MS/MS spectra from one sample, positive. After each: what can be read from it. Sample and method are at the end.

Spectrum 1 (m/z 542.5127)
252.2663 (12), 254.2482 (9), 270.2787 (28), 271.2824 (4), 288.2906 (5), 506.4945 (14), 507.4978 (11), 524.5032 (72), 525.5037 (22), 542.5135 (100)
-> Ion C33H68NO4+, likely [M+H]+ of C33H67NO4; structure open. A better scan would help confirm this. Estimated probability 0.91. Elutes at 12.5 min.

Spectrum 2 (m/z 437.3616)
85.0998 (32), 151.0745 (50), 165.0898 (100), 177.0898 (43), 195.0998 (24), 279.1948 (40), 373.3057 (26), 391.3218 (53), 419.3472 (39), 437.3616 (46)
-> Best ion formula, uncertain: C27H49O4+. Elutes at 12.5 min.

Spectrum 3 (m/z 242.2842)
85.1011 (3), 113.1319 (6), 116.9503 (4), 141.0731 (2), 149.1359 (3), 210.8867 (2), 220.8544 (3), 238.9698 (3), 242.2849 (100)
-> The ion is C16H36N+. Elutes at 12.5 min.

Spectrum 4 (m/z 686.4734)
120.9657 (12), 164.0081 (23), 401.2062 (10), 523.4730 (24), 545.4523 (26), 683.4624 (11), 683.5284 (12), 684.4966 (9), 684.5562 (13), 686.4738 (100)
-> Precursor loses C2H8NO4P to 545.4523. Best ion formula, uncertain: C35H70NNaO8P+. Another ion of the same compound would help confirm this. Elutes at 12.7 min.

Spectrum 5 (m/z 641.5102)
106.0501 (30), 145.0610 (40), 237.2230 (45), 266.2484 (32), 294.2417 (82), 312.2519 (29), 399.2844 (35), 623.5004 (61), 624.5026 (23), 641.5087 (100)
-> Precursor loses H2O to 623.5004. Ion C36H69N2O7+, likely [M+H]+ of C36H68N2O7; structure open. Likely class: Carboxylic acids and derivatives. Estimated probability 0.99. Elutes at 12.7 min.
Chance of each structure for C36H68N2O7 [M+H]+: 14% Topostin D (D640), CCCCCCCCCCCCCC(CC(=O)NCC(=O)NC(CO)C(=O)O)OC(=O)CCCCCCCCCCCC(C)C | 14% CC(C)CCCCCCCCCCCC(=O)OC(CCCCCCCCCCC(C)C)CC(=O)NCC(=O)NC(CO)C(=O)O | 4% NAGlySer 15:0/16:0, CCCCCCCCCCCCCCC(=O)OC(CCCCCCCC)CCCCCCC(=O)NCC(=O)NC(CO)C(=O)O | 68% none of these

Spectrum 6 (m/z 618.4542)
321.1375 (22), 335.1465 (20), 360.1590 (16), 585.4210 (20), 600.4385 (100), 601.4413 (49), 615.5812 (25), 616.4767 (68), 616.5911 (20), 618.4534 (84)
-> No formula scored well. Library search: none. Elutes at 12.7 min.

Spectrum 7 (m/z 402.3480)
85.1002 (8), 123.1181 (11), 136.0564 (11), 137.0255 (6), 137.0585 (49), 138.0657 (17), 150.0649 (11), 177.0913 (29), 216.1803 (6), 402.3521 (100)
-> Small ions: 138.0657 C6H8N3O+. No formula scored well. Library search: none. Elutes at 12.7 min.

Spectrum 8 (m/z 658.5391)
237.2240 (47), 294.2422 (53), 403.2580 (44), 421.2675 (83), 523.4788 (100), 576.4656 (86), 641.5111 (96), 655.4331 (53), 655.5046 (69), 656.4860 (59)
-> Precursor loses NH3 to 641.5111. Best ion formula, uncertain: C41H72NO5+. Some main peaks are unassigned, so the spectrum may be mixed. Elutes at 12.7 min.

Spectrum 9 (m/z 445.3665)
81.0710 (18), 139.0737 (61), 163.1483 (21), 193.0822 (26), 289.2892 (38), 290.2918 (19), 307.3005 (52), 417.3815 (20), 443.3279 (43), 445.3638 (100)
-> Peaks explained: 289.2892 C21H37+, 163.1483 C12H19+. Best ion formula, uncertain: C29H49O3+. Elutes at 12.8 min.

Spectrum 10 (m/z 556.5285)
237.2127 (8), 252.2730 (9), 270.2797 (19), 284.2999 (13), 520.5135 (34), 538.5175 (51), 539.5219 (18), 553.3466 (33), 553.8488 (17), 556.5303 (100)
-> Precursor loses H2O to 538.5175. The ion is C34H70NO4+. Elutes at 12.8 min.

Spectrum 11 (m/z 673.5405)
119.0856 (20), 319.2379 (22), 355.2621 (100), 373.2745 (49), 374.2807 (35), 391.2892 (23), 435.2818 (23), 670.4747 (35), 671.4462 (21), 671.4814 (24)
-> Tentatively CCCCCCCCC=CCCCCCCCC(=O)OC1CCC2(C)C(C1)CC(O)C1C2CC(O)C2(C)C(C(C)CCC(=O)O)CCC12 or a related isomer (C42H72O6, [M+H]+). Some main peaks are unassigned, so the spectrum may be mixed. Elutes at 12.9 min.

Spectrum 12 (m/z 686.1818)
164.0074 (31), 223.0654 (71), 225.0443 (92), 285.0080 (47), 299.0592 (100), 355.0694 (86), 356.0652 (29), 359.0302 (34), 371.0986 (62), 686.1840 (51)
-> Reads as siloxane background ion. Estimated probability 0.95. Elutes at 12.9 min.

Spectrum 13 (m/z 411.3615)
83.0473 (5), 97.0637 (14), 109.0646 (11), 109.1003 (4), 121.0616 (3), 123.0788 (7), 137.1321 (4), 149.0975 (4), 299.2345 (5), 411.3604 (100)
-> Best ion formula, uncertain: C29H47O+. Elutes at 12.9 min.

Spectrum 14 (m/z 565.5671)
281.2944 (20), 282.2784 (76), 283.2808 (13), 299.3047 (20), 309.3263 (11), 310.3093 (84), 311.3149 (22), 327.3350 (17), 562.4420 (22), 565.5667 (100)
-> Fragments: 327.3350 C20H43N2O+, 310.3093 C20H40NO+, 309.3263 C20H41N2+, 299.3047 C18H39N2O+, 282.2784 C18H36NO+, 281.2944 C18H37N2+. Tentatively N-[2-(hexadecanoylamino)ethyl]octadecanamide, CCCCCCCCCCCCCCCCCC(=O)NCCNC(=O)CCCCCCCCCCCCCCC or a related isomer (C36H72N2O2, [M+H]+). Estimated probability 0.52. Elutes at 13.0 min.
Chance of each structure for C36H72N2O2 [M+H]+: 42% N-[2-(hexadecanoylamino)ethyl]octadecanamide, CCCCCCCCCCCCCCCCCC(=O)NCCNC(=O)CCCCCCCCCCCCCCC | 58% none of these

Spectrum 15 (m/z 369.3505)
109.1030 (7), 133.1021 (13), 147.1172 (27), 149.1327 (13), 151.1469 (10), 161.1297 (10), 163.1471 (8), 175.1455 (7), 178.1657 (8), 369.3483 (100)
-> Best ion formula, uncertain: C27H45+. Elutes at 13.1 min.

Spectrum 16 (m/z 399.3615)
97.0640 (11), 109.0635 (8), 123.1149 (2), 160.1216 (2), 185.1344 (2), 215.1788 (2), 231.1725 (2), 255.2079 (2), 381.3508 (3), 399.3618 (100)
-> Precursor loses H2O to 381.3508. Ion C28H47O+, likely [M+H]+ of C28H46O; structure open. Elutes at 13.2 min.

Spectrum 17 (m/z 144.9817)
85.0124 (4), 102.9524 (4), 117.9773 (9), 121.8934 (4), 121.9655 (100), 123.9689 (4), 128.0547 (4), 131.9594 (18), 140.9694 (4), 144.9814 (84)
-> Reads as inorganic or metal-containing ion. Estimated probability 0.80. Elutes at 13.2 min.

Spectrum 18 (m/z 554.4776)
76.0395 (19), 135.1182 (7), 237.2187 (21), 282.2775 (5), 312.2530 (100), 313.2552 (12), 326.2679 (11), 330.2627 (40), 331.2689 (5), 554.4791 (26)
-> Tentatively CC(C)CCCCCCCCCCCC(=O)OC(CCCCCCCCCCC(C)C)CC(=O)NCC(=O)O or a related isomer (C33H63NO5, [M+H]+). Likely class: Carboxylic acids and derivatives. Estimated probability 0.52. Elutes at 13.3 min.
Chance of each structure for C33H63NO5 [M+H]+: 17% Topostin B-553, CCCCCCCCCCCCCC(CC(=O)NCC(=O)O)OC(=O)CCCCCCCCCCCC(C)C | 14% CC(C)CCCCCCCCCCCC(=O)OC(CCCCCCCCCCC(C)C)CC(=O)NCC(=O)O | 69% none of these

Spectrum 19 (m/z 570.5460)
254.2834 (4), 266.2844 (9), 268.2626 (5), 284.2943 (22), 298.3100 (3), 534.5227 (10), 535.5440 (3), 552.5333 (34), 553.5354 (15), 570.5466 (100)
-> Precursor loses H2O to 552.5333. Tentatively the lipid Cer 35:0;O3 (C35H71NO4, [M+H]+). Estimated probability 0.51. Elutes at 13.3 min.

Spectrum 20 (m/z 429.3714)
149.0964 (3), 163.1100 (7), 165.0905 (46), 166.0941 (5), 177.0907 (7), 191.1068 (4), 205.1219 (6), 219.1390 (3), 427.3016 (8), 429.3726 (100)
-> Ion C29H49O2+, likely [M+H]+ of C29H48O2; structure open. A better scan would help confirm this. Estimated probability 0.83. Elutes at 13.3 min.
Chance of each structure for C29H48O2 [M+H]+: 20% Cc1c(C)c2c(c(C)c1O)CCC(C)(C=CCC(C)CCCC(C)CCCC(C)C)O2 | 3% Cc1c(C)c2c(c(C)c1O)CCC(C)(CCCC(C)CCCC(C)CCC1CC1C)O2 | 3% C=C(C)C(CCC(C)CCCC(C)C)CCC1(C)CCc2c(C)c(O)c(C)c(C)c2O1 | 74% none of these

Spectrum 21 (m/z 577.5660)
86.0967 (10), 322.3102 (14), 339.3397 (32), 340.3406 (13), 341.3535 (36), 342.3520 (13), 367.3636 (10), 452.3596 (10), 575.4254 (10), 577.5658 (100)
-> Small ions: 86.0967 C5H12N+. No formula scored well. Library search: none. Elutes at 13.4 min.

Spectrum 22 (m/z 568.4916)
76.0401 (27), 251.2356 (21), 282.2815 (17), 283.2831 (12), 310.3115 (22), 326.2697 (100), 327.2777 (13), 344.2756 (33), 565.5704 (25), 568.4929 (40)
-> Best ion formula, uncertain: C34H66NO5+. A better scan would help confirm this. Elutes at 13.5 min.

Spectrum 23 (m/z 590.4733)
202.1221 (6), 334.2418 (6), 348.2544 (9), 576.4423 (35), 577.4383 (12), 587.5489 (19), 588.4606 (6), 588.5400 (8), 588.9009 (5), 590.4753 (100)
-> Best ion formula, uncertain: C34H65NNaO5+. Another ion of the same compound would help confirm this. Elutes at 13.6 min.

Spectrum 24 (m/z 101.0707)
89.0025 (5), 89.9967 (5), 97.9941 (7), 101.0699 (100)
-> Best ion formula, uncertain: C4H9N2O+. Elutes at 13.6 min.

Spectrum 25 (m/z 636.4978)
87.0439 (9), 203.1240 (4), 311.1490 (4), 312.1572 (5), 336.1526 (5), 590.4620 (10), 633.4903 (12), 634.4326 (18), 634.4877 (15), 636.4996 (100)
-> Small ions: 87.0439 C4H7O2+. No formula scored well. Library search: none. Elutes at 13.8 min.

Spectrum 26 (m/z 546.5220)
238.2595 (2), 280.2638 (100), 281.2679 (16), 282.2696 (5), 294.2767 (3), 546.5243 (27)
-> Formula candidates: C36H68NO2+ (33% of fragment height). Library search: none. Elutes at 14.1 min.

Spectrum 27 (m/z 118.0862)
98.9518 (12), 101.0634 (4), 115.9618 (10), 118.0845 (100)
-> The ion is C5H12NO2+. Elutes at 14.2 min.

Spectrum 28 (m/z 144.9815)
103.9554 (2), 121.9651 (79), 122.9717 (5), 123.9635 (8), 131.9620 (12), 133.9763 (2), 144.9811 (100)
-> Reads as inorganic or metal-containing ion. Estimated probability 0.80. Elutes at 14.2 min.

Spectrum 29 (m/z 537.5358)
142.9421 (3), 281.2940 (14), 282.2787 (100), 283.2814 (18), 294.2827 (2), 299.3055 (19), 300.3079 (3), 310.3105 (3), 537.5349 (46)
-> Fragment formulas: 299.3055 C18H39N2O+, 282.2787 C18H36NO+, 281.2940 C18H37N2+. Tentatively N-[2-(hexadecanoylamino)ethyl]hexadecanamide, CCCCCCCCCCCCCCCC(=O)NCCNC(=O)CCCCCCCCCCCCCCC or a related isomer (C34H68N2O2, [M+H]+). Estimated probability 0.51. Elutes at 14.3 min.
Chance of each structure for C34H68N2O2 [M+H]+: 40% N-[2-(hexadecanoylamino)ethyl]hexadecanamide, CCCCCCCCCCCCCCCC(=O)NCCNC(=O)CCCCCCCCCCCCCCC | 60% none of these

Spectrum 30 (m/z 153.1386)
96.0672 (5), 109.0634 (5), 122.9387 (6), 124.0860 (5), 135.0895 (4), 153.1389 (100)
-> Best ion formula, uncertain: C9H17N2+. A better scan would help confirm this. Elutes at 14.4 min.

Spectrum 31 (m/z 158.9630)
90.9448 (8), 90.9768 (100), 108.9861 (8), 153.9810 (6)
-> Reads as inorganic or metal-containing ion. Estimated probability 0.80. Elutes at 14.5 min.

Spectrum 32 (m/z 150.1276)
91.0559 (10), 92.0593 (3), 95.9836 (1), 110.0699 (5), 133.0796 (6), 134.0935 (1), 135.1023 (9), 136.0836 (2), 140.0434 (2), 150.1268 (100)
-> Best ion formula, uncertain: C10H16N+. Elutes at 14.6 min.

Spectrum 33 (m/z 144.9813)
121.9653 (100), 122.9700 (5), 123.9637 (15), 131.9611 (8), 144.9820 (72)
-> Reads as inorganic or metal-containing ion. Estimated probability 0.80. Elutes at 14.6 min.

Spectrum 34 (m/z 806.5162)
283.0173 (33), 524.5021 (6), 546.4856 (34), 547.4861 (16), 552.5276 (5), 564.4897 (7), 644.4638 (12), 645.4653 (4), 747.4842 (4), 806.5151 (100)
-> Precursor loses C6H10O5 to 644.4638. Likely the lipid PI-Cer 33:0;O3 (C39H78NO12P, [M+Na]+). Another ion of the same compound would help confirm this. Estimated probability 0.89. Elutes at 14.6 min.

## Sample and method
Organism: Mus musculus
Acquired on: Bruker impact HD (Q-TOF)
Preparation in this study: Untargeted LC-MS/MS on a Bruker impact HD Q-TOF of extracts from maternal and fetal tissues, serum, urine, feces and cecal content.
Material: feces
Time: embryonic day 17.5
Dataset: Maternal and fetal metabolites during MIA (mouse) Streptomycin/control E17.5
